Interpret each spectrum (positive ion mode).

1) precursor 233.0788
56.965, 4 / 74.097, 25 / 81.070, 3 <C6H9+> / 83.049, 3 <C5H7O+> / 84.960, 20 / 85.029, 3 <C4H5O2+>
85.065, 4 <C5H9O+> / 93.070, 3 <C7H9+> / 95.049, 19 <C6H7O+> / 97.065, 8 <C6H9O+> / 99.044, 15 <C5H7O2+> / 101.060, 4 <C5H9O2+>
109.065, 10 <C7H9O+> / 111.044, 3 <C6H7O2+> / 113.060, 21 <C6H9O2+> / 127.075, 8 <C7H11O2+> / 137.059, 8 <C8H9O2+ loss of C3H5NaO2> / 151.075, 9 <C9H11O2+ loss of C2H3NaO2>
153.091, 10 <C9H13O2+ loss of C2HNaO2> / 155.071, 14 <C8H11O3+ loss of C3H3NaO> / 158.928, 12 / 176.938, 11 / 179.070, 5 <C10H11O3+ loss of CH3NaO> / 179.106, 3
181.086, 4 <C10H13O3+ loss of CHNaO> / 187.028, 3 / 197.081, 14 <C10H13O4+ loss of CHNa> / 199.096, 11 / 204.933, 11 / 208.955, 3
210.951, 9 / 215.060, 3 / 215.092, 10 / 217.108, 4 / 222.944, 4 / 233.079, 100 <C11H14NaO4+ (precursor)>
What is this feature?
Ion C11H14NaO4+, likely [M+Na]+ of C11H14O4; structure open. Retention time: 1.3 min.

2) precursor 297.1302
59.050, 1 <C3H7O+> / 73.029, 1 <C3H5O2+> / 87.044, 12 <C4H7O2+> / 89.060, 7 <C4H9O2+> / 95.049, 1 <C6H7O+> / 103.039, 11 <C4H7O3+>
131.070, 2 <C6H11O3+> / 133.086, 3 <C6H13O3+> / 139.039, 4 <C7H7O3+> / 147.065, 1 <C6H11O4+> / 165.053, 1 <C7H10NaO3+> / 167.068, 1 <C7H12NaO3+>
175.097, 2 <C8H15O4+> / 183.031, 2 / 232.928, 1 / 239.089, 4 <C10H16NaO5+ loss of C3H6O> / 249.109, 1 <C12H18NaO4+ loss of CH4O2> / 250.940, 1
267.120, 5 <C12H20NaO5+ loss of CH2O> / 268.123, 1 / 279.120, 3 <C13H20NaO5+ loss of H2O> / 297.131, 100 <C13H22NaO6+ (precursor)>
Best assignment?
Ion C13H22NaO6+, likely [M+Na]+ of C13H22O6; structure open. A better scan would help confirm this. Retention time: 1.6 min.

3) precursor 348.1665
69.034, 3 / 85.029, 15 <C4H5O2+> / 97.028, 4 / 102.092, 9 / 123.044, 4 / 145.842, 2
151.039, 11 <C8H7O3+> / 151.076, 100 <C9H11O2+> / 152.079, 13 / 169.087, 5 <C9H13O3+> / 181.084, 5 / 191.069, 3
303.084, 20 / 304.090, 3
What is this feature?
Likely COc1cc(CCO)ccc1OC1OC(CO)C(O)C(O)C1O or a close isomer (C15H22O8, [M+NH4]+). Class: Organooxygen compounds. Retention time: 1.2 min.
Possible structures for C15H22O8 [M+NH4]+ (probability): 0.11 COc1cc(CCO)ccc1OC1OC(CO)C(O)C(O)C1O | 0.08 COc1cc(CCOC2OC(CO)C(O)C(O)C2O)ccc1O | 0.03 COc1ccc(CCO)cc1OC1OC(CO)C(O)C(O)C1O (in silico) | 0.78 none of these

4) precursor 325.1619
87.044, 1 <C4H7O2+> / 99.044, 1 <C5H7O2+> / 139.038, 1 <C7H7O3+> / 307.115, 1 / 307.151, 9 <C15H24NaO5+ loss of H2O> / 308.153, 2
325.162, 100 <C15H26NaO6+ (precursor)>
Annotation?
Ion C15H26NaO6+, likely [M+Na]+ of C15H26O6; structure open. Retention time: 1.6 min.

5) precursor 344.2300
73.029, 3 / 87.044, 80 <C4H7O2+> / 88.048, 2 / 89.060, 18 <C4H9O2+ from *CCOCCO> / 105.034, 68 <C7H5O+> / 106.037, 4
131.071, 3 / 133.086, 8 <C6H13O3+ from *CCOCCOCCO> / 137.059, 2 / 139.038, 4 <C7H7O3+> / 157.085, 3 / 163.075, 100 <C10H11O2+>
164.079, 18 / 175.097, 26 <C8H15O4+> / 175.119, 3 / 177.112, 4 / 180.821, 2 / 181.049, 11
182.027, 15 / 203.058, 2 / 223.064, 3 / 241.075, 5 / 263.148, 13 <C12H23O6+ loss of C2H11NO2> / 344.227, 3 <C14H34NO8+ (precursor)>
Identity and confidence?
Likely heptaethylene glycol, OCCOCCOCCOCCOCCOCCOCCO (C14H30O8, [M+NH4]+). Retention time: 1.4 min.
Possible structures for C14H30O8 [M+NH4]+ (probability): 0.73 heptaethylene glycol, OCCOCCOCCOCCOCCOCCOCCO | 0.27 none of these

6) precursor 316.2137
85.065, 3 / 87.044, 49 <C4H7O2+> / 88.047, 2 / 99.044, 3 / 105.034, 16 <C7H5O+> / 106.037, 2
115.039, 2 / 131.070, 2 / 149.060, 100 <C9H9O2+> / 150.063, 13 / 159.065, 10 <C7H11O4+> / 175.096, 10 <C8H15O4+>
176.091, 8 <C7H14NO4+> / 216.123, 36 <C10H18NO4+> / 217.126, 5 / 263.149, 2 / 316.212, 40 <C16H30NO5+ (precursor)>
Annotation?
Ion C16H30NO5+, likely [M+H]+ of C16H29NO5; structure open. A better scan would help confirm this. Retention time: 1.4 min.
Possible structures for C16H29NO5 [M+H]+ (probability): 0.40 COC(=O)CCC(=O)OCCN1C(C)(C)CC(O)CC1(C)C | 0.05 C=C(CC(=O)OC)OOCCN1C(C)(C)CC(O)CC1(C)C | 0.03 COC(=O)CCC(=O)OCCN1C(C)(C)CCC(O)C1(C)C | 0.52 none of these

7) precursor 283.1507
59.050, 1 / 73.029, 3 <C3H5O2+> / 84.960, 1 / 87.044, 1 <C4H7O2+> / 89.060, 14 <C4H9O2+> / 95.085, 1 <C7H11+>
99.044, 1 <C5H7O2+> / 99.096, 1 / 109.065, 1 <C7H9O+> / 133.086, 8 <C6H13O3+> / 137.059, 1 <C8H9O2+> / 140.000, 1
157.091, 1 / 177.090, 1 / 177.112, 2 <C8H17O4+> / 183.100, 1 <C8H16NaO3+> / 189.091, 1 / 202.108, 1
209.079, 1 <C9H14NaO4+ loss of C4H10O> / 212.092, 1 / 215.060, 1 / 225.074, 1 <C9H14NaO5+ loss of C4H10> / 225.110, 3 <C10H18NaO4+ loss of C3H6O> / 226.250, 1
239.149, 5 / 265.106, 2 / 265.142, 2 <C13H22NaO4+ loss of H2O> / 283.151, 100 <C13H24NaO5+ (precursor)>
Best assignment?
Best ion formula, uncertain: C13H24NaO5+. A better scan would help confirm this. Retention time: 1.4 min.

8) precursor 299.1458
87.044, 11 <C4H7O2+> / 89.060, 6 <C4H9O2+> / 95.049, 1 <C6H7O+> / 131.070, 1 <C6H11O3+> / 133.086, 3 <C6H13O3+> / 175.096, 1 <C8H15O4+>
177.112, 1 <C8H17O4+> / 189.126, 1 <C11H18NaO+> / 219.122, 2 <C10H19O5+ loss of C3H5NaO> / 223.095, 1 / 229.037, 1 / 237.133, 1 <C10H21O6+ loss of C3H3Na>
241.106, 1 / 251.124, 1 <C12H20NaO4+ loss of CH4O2> / 281.135, 8 <C13H22NaO5+ loss of H2O> / 282.139, 1 / 283.175, 2 / 299.146, 100 <C13H24NaO6+ (precursor)>
Annotation?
Ion C13H24NaO6+, likely [M+Na]+ of C13H24O6; structure open. A better scan would help confirm this. Retention time: 1.4 min.

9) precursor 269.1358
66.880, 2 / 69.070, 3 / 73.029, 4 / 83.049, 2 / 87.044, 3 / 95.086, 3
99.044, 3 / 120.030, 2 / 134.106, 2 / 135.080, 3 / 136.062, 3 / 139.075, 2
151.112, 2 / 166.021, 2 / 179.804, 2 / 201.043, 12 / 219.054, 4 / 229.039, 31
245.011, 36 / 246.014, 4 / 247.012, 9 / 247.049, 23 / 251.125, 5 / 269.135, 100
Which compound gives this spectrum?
Precursor loses H2O to 251.125. By mass alone: 95.086 C7H11+, 87.044 C4H7O2+, 73.029 C3H5O2+, 69.070 C5H9+. Retention time: 1.3 min.

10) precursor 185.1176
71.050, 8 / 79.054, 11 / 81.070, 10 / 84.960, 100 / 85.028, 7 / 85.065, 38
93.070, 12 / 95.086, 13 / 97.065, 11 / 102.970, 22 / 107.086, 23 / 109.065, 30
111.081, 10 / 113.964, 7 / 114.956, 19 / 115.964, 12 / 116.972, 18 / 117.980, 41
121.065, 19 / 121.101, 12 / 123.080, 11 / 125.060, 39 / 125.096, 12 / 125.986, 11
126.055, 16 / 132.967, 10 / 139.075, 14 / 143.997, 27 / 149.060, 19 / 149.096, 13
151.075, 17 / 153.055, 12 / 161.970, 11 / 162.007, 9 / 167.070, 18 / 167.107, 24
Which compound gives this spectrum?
Ion C10H17O3+, likely [M+H]+ of C10H16O3; structure open. Some main peaks are unassigned, so the spectrum may be mixed. Retention time: 1.2 min.

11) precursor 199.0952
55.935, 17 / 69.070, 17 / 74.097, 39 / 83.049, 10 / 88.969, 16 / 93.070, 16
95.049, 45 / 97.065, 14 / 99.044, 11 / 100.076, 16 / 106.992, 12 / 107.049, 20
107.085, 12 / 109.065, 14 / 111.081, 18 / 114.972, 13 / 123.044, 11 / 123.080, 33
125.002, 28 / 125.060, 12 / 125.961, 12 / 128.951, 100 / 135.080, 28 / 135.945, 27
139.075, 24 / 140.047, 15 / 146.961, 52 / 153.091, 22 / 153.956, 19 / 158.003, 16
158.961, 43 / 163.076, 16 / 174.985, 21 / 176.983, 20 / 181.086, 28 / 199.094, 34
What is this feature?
Composition C10H15O4+; not identified further. A better scan would help confirm this. Some main peaks are unassigned, so the spectrum may be mixed. Retention time: 1.3 min.

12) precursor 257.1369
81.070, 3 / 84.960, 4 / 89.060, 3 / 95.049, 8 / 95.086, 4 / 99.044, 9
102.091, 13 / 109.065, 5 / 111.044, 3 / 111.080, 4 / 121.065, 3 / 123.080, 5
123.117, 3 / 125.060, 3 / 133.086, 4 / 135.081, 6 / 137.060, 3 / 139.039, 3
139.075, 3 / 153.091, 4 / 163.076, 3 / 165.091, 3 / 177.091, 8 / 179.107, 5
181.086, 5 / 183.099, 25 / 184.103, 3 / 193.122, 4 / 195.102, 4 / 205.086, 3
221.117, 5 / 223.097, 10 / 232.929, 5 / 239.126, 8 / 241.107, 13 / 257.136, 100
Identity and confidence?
Precursor loses H2O to 239.126. By mass alone: 123.117 C9H15+, 95.086 C7H11+, 89.060 C4H9O2+, 81.070 C6H9+. Retention time: 1.6 min.

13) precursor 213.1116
55.018, 9 <C3H3O+> / 71.050, 9 <C4H7O+> / 79.054, 8 <C6H7+> / 83.049, 11 <C5H7O+> / 85.029, 15 <C4H5O2+> / 85.065, 35 <C5H9O+>
93.070, 48 <C7H9+> / 95.049, 32 <C6H7O+> / 95.086, 55 <C7H11+> / 99.044, 11 <C5H7O2+> / 101.023, 20 <C4H5O3+> / 107.049, 34 <C7H7O+>
107.086, 33 <C8H11+> / 109.065, 25 <C7H9O+> / 111.044, 17 <C6H7O2+> / 111.080, 11 <C7H11O+> / 121.101, 8 <C9H13+ loss of C2H4O4> / 123.044, 9 <C7H7O2+ loss of C4H10O2>
125.060, 10 <C7H9O2+ loss of C4H8O2> / 125.096, 26 <C8H13O+ loss of C3H4O3> / 129.055, 27 <C6H9O3+ loss of C5H8O> / 131.086, 11 <C10H11+ loss of CH6O4> / 135.044, 13 <C8H7O2+ loss of C3H10O2> / 135.080, 100 <C9H11O+ loss of C2H6O3>
136.084, 12 / 140.047, 49 <C7H8O3+•> / 149.096, 30 <C10H13O+ loss of CH2O2 + H2O> / 150.063, 10 / 153.091, 81 <C9H13O2+ loss of C2H4O2> / 155.070, 88 <C8H11O3+ loss of C3H6O>
163.039, 55 / 167.070, 19 <C9H11O3+ loss of C2H6O> / 167.107, 34 <C10H15O2+ loss of CH2O2> / 177.091, 22 <C11H13O2+ loss of 2 H2O> / 195.102, 43 <C11H15O3+ loss of H2O> / 213.111, 33 <C11H17O4+ (precursor)>
Best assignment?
Ion C11H17O4+, likely [M+H]+ of C11H16O4; structure open. A better scan would help confirm this. Retention time: 1.6 min.

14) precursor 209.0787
59.050, 2 <C3H7O+> / 71.050, 14 <C4H7O+> / 81.070, 2 <C6H9+> / 84.960, 26 / 87.044, 11 <C4H7O2+> / 89.060, 2 <C4H9O2+>
93.070, 4 <C7H9+> / 95.049, 3 <C6H7O+> / 95.085, 2 <C7H11+> / 99.044, 5 <C5H7O2+> / 102.970, 4 / 105.033, 6 <C7H5O+>
107.086, 3 <C8H11+> / 109.065, 8 <C7H9O+> / 121.065, 2 <C8H9O+ loss of CH5NaO3> / 123.080, 10 <C8H11O+ loss of CH3NaO3> / 125.987, 7 / 131.070, 11 <C6H11O3+ loss of C3H3NaO>
131.086, 3 / 143.997, 13 / 149.060, 6 <C9H9O2+ loss of H5NaO2> / 149.096, 4 / 150.066, 2 / 151.076, 9 <C9H11O2+ loss of H3NaO2>
151.112, 6 / 155.106, 6 / 163.076, 4 / 167.107, 2 / 168.076, 2 / 184.969, 8
186.965, 3 / 191.070, 2 / 191.106, 2 / 191.143, 2 / 192.102, 4 / 209.079, 100 <C9H14NaO4+ (precursor)>
Annotation?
Ion C9H14NaO4+, likely [M+Na]+ of C9H14O4; structure open. This ion alone may not settle the call. Retention time: 1.3 min.

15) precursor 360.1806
102.092, 16 / 105.034, 41 <C7H5O+> / 149.060, 19 <C9H9O2+> / 163.076, 100 <C10H11O2+> / 164.079, 6 / 174.014, 5
204.128, 5 / 253.292, 5 / 283.109, 4
What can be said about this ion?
[M+NH4]+ of C20H22O5; best candidate, uncertain: Di(propylene glycol) dibenzoate, CC(COCC(C)OC(=O)c1ccccc1)OC(=O)c1ccccc1. Retention time: 1.3 min.
Possible structures for C20H22O5 [M+NH4]+ (probability): 0.61 Di(propylene glycol) dibenzoate, CC(COCC(C)OC(=O)c1ccccc1)OC(=O)c1ccccc1 | 0.14 2-(2-benzoyloxypropoxy)propyl benzoate, CC(COC(=O)c1ccccc1)OCC(C)OC(=O)c1ccccc1 | 0.06 2-(1-benzoyloxypropan-2-yloxy)propyl benzoate, CC(COC(=O)c1ccccc1)OC(C)COC(=O)c1ccccc1 | 0.04 3-(3-benzoyloxypropoxy)propyl benzoate, O=C(OCCCOCCCOC(=O)c1ccccc1)c1ccccc1 | 0.15 none of these

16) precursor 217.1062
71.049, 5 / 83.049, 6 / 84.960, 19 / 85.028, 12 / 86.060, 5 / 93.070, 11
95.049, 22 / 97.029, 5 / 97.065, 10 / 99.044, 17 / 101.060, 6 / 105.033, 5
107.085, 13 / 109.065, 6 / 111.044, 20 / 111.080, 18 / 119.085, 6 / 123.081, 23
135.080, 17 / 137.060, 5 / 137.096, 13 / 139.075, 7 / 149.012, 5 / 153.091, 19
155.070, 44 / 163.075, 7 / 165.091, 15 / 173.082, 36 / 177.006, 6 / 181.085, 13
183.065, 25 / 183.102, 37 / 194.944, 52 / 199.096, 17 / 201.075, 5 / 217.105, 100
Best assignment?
Precursor loses H2O to 199.096, 2 H2O to 181.085, 3 H2O to 163.075, CH2O2 + H2O to 153.091. By mass alone: 119.085 C9H11+, 107.085 C8H11+, 93.070 C7H9+, 86.060 C4H8NO+, 85.028 C4H5O2+. Retention time: 1.2 min.

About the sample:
Species: Homo sapiens
Instrument: Q Exactive
Sample metadata: time: day 2; method: C18 reverse phase, positive ESI, Q Exactive; extract: ethanol-water (9:1); material: oral cavity swab
